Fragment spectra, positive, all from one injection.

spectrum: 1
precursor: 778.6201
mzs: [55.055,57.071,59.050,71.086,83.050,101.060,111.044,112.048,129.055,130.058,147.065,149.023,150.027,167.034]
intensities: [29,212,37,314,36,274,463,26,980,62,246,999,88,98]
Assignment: Low-mass fragments fit 71.086 C5H11+, 57.071 C4H9+. No formula scored well. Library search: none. tR 2508 s.

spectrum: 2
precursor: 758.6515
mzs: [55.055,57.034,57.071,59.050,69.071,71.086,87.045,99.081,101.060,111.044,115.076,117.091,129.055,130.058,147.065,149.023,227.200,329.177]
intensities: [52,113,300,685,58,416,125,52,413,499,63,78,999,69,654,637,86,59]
assignment: ["C4H7+","C3H5O+","C4H9+","C3H7O+","C5H9+","C5H11+","C4H7O2+","C6H11O+","C5H9O2+","C6H7O2+","C6H11O2+","C6H13O2+","C6H9O3+",null,"C6H11O4+",null,"C14H27O2+",null]
Assignment: Tentatively Di(2-ethylhexyl) adipate, CCCCC(CC)COC(=O)CCCCC(=O)OCC(CC)CCCC (C22H42O4, [2M+NH4]+). This ion alone may not settle the call. Confidence 0.54. tR 2510 s.

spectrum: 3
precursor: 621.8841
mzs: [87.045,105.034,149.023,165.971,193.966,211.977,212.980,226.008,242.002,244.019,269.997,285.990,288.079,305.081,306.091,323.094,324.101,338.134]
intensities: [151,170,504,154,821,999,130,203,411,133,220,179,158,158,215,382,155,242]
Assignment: Low-mass fragments fit 87.045 C4H7O2+. No formula scored well. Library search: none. tR 2511 s.

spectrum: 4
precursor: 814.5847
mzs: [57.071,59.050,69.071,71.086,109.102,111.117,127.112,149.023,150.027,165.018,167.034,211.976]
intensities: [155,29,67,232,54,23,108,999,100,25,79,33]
assignment: ["C4H9+",null,"C5H9+","C5H11+","C8H13+",null,"C8H15O+",null,null,null,"C8H7O4+",null]
Assignment: Best ion formula, uncertain: C41H84NO14+. This ion alone may not settle the call. Confidence 0.72. tR 2518 s.

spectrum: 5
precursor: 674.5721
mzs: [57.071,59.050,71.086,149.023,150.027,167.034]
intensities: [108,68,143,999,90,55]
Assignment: Low-mass fragments fit 71.086 C5H11+, 59.050 C3H7O+, 57.071 C4H9+. No formula scored well. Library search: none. tR 2517 s.

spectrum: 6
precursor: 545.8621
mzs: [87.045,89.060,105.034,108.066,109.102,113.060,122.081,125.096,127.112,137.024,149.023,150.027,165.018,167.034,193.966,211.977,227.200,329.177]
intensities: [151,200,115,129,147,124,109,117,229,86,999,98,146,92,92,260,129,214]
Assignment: Low-mass fragments fit 122.081 C4H12NO3+, 108.066 C3H10NO3+, 89.060 C4H9O2+, 87.045 C4H7O2+. Commonly read as 89.060 (polyethylene glycol unit), though other structures fit. No formula scored well. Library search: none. tR 2517 s.

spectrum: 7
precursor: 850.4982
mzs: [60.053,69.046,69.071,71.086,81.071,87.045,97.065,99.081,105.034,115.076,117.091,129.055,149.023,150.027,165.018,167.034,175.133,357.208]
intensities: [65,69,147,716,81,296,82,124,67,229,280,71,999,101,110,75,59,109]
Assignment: Low-mass fragments fit 87.045 C4H7O2+, 81.071 C6H9+, 71.086 C5H11+, 69.071 C5H9+, 69.046 C3H5N2+. No formula scored well. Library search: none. tR 2508 s.

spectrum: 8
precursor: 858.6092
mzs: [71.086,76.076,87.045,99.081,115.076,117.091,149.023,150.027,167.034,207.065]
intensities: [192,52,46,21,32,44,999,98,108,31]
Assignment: Low-mass fragments fit 76.076 C3H10NO+, 71.086 C5H11+. No formula scored well. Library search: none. tR 2509 s.

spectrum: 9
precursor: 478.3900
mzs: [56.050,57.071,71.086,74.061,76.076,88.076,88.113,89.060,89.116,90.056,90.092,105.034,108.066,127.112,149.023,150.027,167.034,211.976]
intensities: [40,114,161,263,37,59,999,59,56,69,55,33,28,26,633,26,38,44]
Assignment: Low-mass fragments fit 90.092 C4H12NO+, 90.056 C3H8NO2+, 89.060 C4H9O2+, 88.113 C5H14N+, 88.076 C4H10NO+, 74.061 C3H8NO+, 71.086 C5H11+, 57.071 C4H9+. Tentative formulas, best first: C26H56NO4S+, score 0.09. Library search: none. tR 2513 s.

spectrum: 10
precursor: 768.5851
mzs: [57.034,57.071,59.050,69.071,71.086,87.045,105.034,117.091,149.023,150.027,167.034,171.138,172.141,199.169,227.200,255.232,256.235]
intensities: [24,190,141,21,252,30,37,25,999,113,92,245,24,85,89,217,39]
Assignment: Low-mass fragments fit 71.086 C5H11+, 59.050 C3H7O+, 57.071 C4H9+. No formula scored well. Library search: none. tR 2509 s.

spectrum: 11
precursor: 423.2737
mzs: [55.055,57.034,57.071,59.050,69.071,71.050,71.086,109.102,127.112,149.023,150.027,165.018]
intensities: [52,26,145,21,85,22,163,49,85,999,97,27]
assignment: ["C4H7+",null,"C4H9+",null,"C5H9+",null,"C5H11+","C8H13+","C8H15O+",null,null,null]
Assignment: Ion C24H39O6+, likely [M+H]+ of C24H38O6; structure open. Class: Benzene and substituted derivatives. Confidence 0.87. tR 2514 s.
Candidates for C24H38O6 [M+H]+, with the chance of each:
  bis(2-ethyl-1-hydroxyhexyl) benzene-1,4-dicarboxylate, CCCCC(CC)C(O)OC(=O)c1ccc(C(=O)OC(O)C(CC)CCCC)cc1 0.06
  bis(2-ethylhexyl) benzene-1,3-dicarboperoxoate, CCCCC(CC)COOC(=O)c1cccc(C(=O)OOCC(CC)CCCC)c1 0.03
  CCCCCCCCOOC(=O)c1ccccc1C(=O)OOCCCCCCCC (in silico) 0.03
  dioctan-2-yl benzene-1,2-dicarboperoxoate, CCCCCCC(C)OOC(=O)c1ccccc1C(=O)OOC(C)CCCCCC 0.03
  something else 0.85

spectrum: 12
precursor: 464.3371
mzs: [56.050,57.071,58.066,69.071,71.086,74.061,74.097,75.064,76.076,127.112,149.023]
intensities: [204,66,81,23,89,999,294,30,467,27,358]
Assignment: Low-mass fragments fit 76.076 C3H10NO+, 74.097 C4H12N+, 74.061 C3H8NO+, 71.086 C5H11+, 58.066 C3H8N+, 57.071 C4H9+, 56.050 C3H6N+. No formula scored well. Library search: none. tR 2513 s.

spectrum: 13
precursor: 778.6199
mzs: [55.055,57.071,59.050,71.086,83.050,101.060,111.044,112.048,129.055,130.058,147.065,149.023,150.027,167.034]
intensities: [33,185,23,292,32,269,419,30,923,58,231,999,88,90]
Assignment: Low-mass fragments fit 71.086 C5H11+, 57.071 C4H9+. No formula scored well. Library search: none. tR 2519 s.

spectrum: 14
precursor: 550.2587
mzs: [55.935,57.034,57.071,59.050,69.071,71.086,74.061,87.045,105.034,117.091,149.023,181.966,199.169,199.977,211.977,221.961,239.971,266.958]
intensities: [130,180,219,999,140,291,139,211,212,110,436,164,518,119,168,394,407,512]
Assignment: Low-mass fragments fit 87.045 C4H7O2+, 74.061 C3H8NO+, 71.086 C5H11+, 69.071 C5H9+, 59.050 C3H7O+, 57.071 C4H9+, 57.034 C3H5O+. No formula scored well. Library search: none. tR 2523 s.

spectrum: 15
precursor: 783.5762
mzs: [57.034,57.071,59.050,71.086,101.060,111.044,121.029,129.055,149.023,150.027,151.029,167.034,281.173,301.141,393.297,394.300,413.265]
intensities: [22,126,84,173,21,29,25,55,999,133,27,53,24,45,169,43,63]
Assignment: Low-mass fragments fit 71.086 C5H11+, 59.050 C3H7O+, 57.071 C4H9+. No formula scored well. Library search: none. tR 2524 s.

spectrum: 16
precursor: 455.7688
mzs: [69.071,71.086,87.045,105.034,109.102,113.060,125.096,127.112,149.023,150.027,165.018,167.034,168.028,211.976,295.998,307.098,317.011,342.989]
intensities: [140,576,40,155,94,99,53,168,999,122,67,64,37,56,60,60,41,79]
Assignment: Low-mass fragments fit 71.086 C5H11+, 69.071 C5H9+. No formula scored well. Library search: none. tR 2514 s.

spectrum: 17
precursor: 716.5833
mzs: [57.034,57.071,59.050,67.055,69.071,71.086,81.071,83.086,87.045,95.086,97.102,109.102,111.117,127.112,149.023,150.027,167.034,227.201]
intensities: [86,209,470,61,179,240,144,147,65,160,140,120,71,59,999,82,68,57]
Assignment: Low-mass fragments fit 111.117 C8H15+, 97.102 C7H13+, 87.045 C4H7O2+, 83.086 C6H11+, 81.071 C6H9+, 71.086 C5H11+, 69.071 C5H9+, 67.055 C5H7+, 59.050 C3H7O+, 57.071 C4H9+, 57.034 C3H5O+. No formula scored well. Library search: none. tR 2519 s.

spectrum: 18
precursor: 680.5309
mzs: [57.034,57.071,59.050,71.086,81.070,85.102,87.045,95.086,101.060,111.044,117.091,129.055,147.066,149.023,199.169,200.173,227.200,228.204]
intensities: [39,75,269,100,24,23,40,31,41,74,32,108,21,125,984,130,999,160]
assignment: [null,"C4H9+","C3H7O+","C5H11+",null,null,null,null,"C5H9O2+","C6H7O2+",null,"C6H9O3+",null,null,"C12H23O2+",null,"C14H27O2+",null]
Assignment: Best ion formula, uncertain: C36H74NO10+. Confidence 0.64. tR 2518 s.

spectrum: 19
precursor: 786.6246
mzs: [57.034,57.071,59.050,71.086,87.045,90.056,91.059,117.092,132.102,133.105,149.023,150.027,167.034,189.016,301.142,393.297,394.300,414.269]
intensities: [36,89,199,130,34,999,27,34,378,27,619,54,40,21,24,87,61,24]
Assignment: Low-mass fragments fit 90.056 C3H8NO2+, 71.086 C5H11+, 59.050 C3H7O+, 57.071 C4H9+. No formula scored well. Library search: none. tR 2522 s.

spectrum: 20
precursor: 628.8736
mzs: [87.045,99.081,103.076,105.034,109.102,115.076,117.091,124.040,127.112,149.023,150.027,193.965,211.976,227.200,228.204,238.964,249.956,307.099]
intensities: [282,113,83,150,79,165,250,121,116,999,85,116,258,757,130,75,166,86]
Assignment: Low-mass fragments fit 87.045 C4H7O2+. No formula scored well. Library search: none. tR 2517 s.

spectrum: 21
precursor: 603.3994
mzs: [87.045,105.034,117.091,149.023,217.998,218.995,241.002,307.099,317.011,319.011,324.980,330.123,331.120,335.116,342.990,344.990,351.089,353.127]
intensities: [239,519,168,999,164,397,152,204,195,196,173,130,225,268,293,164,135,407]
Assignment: Low-mass fragments fit 87.045 C4H7O2+. No formula scored well. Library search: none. tR 2508 s.

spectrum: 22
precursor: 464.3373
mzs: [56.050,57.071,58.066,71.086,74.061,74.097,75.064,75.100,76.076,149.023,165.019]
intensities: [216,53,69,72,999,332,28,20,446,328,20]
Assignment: Tentative formulas, best first: C27H46NO5+, score 0.70; C24H50NO5S+, score 0.10. The first would be C27H45NO5 as [M+H]+. Assuming C27H46NO5+: fragment formulas: 76.076 C3H10NO+, 74.097 C4H12N+, 74.061 C3H8NO+, 71.086 C5H11+, 58.066 C3H8N+, 57.071 C4H9+, 56.050 C3H6N+. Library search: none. tR 2524 s.

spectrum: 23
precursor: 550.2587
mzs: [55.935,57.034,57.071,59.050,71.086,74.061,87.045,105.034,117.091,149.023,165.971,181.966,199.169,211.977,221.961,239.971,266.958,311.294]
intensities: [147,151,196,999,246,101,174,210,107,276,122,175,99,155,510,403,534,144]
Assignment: Low-mass fragments fit 87.045 C4H7O2+, 74.061 C3H8NO+, 71.086 C5H11+, 59.050 C3H7O+, 57.071 C4H9+, 57.034 C3H5O+. No formula scored well. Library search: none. tR 2512 s.

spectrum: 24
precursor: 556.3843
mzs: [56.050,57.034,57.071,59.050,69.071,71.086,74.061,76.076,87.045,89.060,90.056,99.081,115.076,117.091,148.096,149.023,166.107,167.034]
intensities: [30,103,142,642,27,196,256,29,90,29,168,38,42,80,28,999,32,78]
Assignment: Low-mass fragments fit 90.056 C3H8NO2+, 87.045 C4H7O2+, 74.061 C3H8NO+, 71.086 C5H11+, 59.050 C3H7O+, 57.071 C4H9+, 57.034 C3H5O+. No formula scored well. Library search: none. tR 2511 s.

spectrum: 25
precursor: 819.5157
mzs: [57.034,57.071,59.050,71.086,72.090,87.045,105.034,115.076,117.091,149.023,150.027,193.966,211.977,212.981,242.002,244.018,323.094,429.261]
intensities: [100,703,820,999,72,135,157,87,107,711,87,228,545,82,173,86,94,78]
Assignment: Low-mass fragments fit 87.045 C4H7O2+, 71.086 C5H11+, 59.050 C3H7O+, 57.071 C4H9+, 57.034 C3H5O+. No formula scored well. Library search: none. tR 2516 s.

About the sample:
Sample origin: Theonella swinhoei
Instrument: Q Exactive
Run details: strain: yellow chemotype
Dataset: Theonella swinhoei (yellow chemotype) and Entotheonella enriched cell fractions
